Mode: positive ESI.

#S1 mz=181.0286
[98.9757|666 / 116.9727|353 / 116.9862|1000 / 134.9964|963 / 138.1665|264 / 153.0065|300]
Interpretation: Likely inorganic or metal-containing ion. Confidence 0.80. The spectrum may be mixed. Eluted at 5.0 min.

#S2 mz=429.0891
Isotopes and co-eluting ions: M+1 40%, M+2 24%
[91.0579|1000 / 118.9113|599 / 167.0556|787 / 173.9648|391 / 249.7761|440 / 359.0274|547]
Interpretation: Likely siloxane background ion. Confidence 0.95. Eluted at 5.0 min.

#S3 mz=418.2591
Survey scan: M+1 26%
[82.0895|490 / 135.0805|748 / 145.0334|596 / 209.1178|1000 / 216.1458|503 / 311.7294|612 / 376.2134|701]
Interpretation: Tentative composition C24H36NO5+. Confidence 0.51. Eluted at 5.0 min.
Peak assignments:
- 135.0805 = C9H11O+
- 209.1178 = C12H17O3+
- 376.2134 = C21H30NO5+

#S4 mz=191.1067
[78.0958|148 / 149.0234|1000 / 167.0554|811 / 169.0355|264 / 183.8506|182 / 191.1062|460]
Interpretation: Likely siloxane background ion. This scan alone may not settle the call. Confidence 0.93. The spectrum may be mixed. Eluted at 5.0 min.

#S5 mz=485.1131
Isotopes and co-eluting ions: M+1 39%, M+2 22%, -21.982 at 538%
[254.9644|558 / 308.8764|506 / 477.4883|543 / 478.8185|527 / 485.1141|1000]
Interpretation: Tentative composition C23H21F3N2NaO3S+. This ion alone may not settle the call. Some main peaks are unassigned, so the spectrum may be mixed. Eluted at 5.0 min.

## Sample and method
Species: Homo sapiens
Mass spectrometer: Thermo Scientific Q Exactive Orbitrap
Study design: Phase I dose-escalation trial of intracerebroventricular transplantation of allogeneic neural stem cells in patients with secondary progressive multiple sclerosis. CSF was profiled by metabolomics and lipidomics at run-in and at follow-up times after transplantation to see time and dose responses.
Time: run-in end (before transplantation)
Treatment: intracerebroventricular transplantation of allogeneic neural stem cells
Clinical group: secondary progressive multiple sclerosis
Material: cerebrospinal fluid
Method: lipidomics positive mode
Title: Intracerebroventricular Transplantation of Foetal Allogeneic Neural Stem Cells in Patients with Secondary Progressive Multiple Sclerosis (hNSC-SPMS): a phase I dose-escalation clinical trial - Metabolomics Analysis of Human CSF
